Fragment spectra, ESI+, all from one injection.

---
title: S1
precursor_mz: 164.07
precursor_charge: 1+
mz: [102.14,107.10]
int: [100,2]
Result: Tentative composition C6H14NO2S+. This spectrum alone may not be enough to confirm it. It comes off at 5.2 min. Collision energy 35.

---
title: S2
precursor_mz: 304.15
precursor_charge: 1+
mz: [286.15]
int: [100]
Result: Tentative composition C12H22N3O6+. This spectrum alone may not be enough to confirm it. It comes off at 5.4 min. Collision energy 35.

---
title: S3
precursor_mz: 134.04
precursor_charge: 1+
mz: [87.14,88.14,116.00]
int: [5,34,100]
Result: Tentative composition C4H8NO4+. This spectrum alone may not be enough to confirm it. It comes off at 5.7 min. Collision energy 35.

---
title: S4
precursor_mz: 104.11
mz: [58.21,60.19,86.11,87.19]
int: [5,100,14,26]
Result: Tentative composition C5H14NO+. This spectrum alone may not be enough to confirm it. It comes off at 5.8 min. Collision energy 35.

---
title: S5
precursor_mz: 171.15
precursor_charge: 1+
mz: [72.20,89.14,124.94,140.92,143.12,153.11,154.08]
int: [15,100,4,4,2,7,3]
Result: Tentative composition C9H19N2O+. This spectrum alone may not be enough to confirm it. It comes off at 7.4 min. Collision energy 35.

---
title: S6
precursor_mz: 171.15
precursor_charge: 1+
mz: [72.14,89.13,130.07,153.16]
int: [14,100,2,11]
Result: Tentative composition C9H19N2O+. This spectrum alone may not be enough to confirm it. It comes off at 9.4 min. Collision energy 35.

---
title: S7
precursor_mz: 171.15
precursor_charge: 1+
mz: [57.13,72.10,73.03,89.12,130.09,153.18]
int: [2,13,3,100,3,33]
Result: Tentative composition C9H19N2O+. This spectrum alone may not be enough to confirm it. It comes off at 10.6 min. Collision energy 35.

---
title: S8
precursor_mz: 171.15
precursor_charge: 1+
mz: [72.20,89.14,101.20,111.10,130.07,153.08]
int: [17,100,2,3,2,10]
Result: Tentative composition C9H19N2O+. This spectrum alone may not be enough to confirm it. It comes off at 11.8 min. Collision energy 35.

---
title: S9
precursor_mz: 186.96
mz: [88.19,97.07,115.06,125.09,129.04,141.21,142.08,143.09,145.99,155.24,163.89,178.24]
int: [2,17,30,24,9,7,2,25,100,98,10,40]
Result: Reads as inorganic or metal-containing ion. This scan alone may not settle the call. (p = 0.78). It comes off at 12.8 min. Collision energy 35.

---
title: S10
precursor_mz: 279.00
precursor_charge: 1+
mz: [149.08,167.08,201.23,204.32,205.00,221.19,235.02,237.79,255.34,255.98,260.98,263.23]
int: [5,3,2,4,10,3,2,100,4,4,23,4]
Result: Reads as inorganic or metal-containing ion. This scan alone may not settle the call. (p = 0.78). It comes off at 13.5 min. Collision energy 35.

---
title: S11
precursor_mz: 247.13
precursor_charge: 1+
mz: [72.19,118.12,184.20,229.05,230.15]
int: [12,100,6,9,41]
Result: Tentative composition C10H19N2O5+. This spectrum alone may not be enough to confirm it. (p = 0.84). It comes off at 14.1 min. Collision energy 35.

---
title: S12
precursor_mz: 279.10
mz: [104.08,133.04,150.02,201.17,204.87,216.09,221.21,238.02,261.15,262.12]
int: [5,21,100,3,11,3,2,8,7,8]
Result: [M+H]+ of C10H18N2O5S; a weak lead is gamma-Glutamylmethionine, CSCCC(NC(=O)CCC(N)C(=O)O)C(=O)O or something close to it. This spectrum alone may not be enough to confirm it. (p = 0.62). It comes off at 14.5 min. Collision energy 35.
Chance of each structure for C10H18N2O5S [M+H]+: gamma-Glutamylmethionine, CSCCC(NC(=O)CCC(N)C(=O)O)C(=O)O 0.32; none of these 0.68

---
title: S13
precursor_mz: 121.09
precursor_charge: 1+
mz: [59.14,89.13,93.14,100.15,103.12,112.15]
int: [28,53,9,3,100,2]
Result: Tentative composition C5H13O3+. This spectrum alone may not be enough to confirm it. It comes off at 14.5 min. Collision energy 35.

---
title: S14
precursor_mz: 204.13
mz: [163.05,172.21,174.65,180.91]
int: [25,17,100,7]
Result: Reads as multiply charged ion. This ion alone may not settle the call. (p = 0.90). It comes off at 14.7 min. Collision energy 35.

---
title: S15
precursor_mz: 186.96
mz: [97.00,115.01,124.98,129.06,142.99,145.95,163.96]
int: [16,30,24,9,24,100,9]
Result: Reads as inorganic or metal-containing ion. This scan alone may not settle the call. (p = 0.78). It comes off at 15.7 min. Collision energy 35.

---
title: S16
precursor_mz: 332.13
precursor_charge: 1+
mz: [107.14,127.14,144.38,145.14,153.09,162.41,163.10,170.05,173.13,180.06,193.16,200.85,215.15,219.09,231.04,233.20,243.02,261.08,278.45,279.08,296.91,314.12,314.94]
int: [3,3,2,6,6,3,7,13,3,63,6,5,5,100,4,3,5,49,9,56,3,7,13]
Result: Tentative composition C14H22NO8+. This spectrum alone may not be enough to confirm it. (p = 0.77). It comes off at 16.0 min. Collision energy 35.

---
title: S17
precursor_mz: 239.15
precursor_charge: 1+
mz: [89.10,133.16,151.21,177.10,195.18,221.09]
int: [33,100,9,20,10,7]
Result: Ion formula C10H23O6+; adduct and structure open. This scan alone may not settle the call. It comes off at 16.4 min. Collision energy 35.

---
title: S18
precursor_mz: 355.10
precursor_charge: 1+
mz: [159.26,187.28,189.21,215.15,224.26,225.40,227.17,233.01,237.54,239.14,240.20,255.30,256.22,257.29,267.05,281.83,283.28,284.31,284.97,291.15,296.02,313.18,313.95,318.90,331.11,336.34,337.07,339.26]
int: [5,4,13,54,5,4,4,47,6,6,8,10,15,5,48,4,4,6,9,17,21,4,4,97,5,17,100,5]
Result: Tentative composition C16H19O9+. This spectrum alone may not be enough to confirm it. It comes off at 18.4 min. Collision energy 35.

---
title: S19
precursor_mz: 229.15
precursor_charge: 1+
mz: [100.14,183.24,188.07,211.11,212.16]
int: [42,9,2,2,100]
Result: Tentative composition C11H21N2O3+. This spectrum alone may not be enough to confirm it. It comes off at 18.6 min. Collision energy 35.

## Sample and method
Listed for the study as a whole: Physcomitrium patens, blank sample
MS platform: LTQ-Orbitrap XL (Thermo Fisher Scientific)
Run details: treatment: control; organism: Physcomitrium patens; tissue: gametophore; strain: Gransden
Title: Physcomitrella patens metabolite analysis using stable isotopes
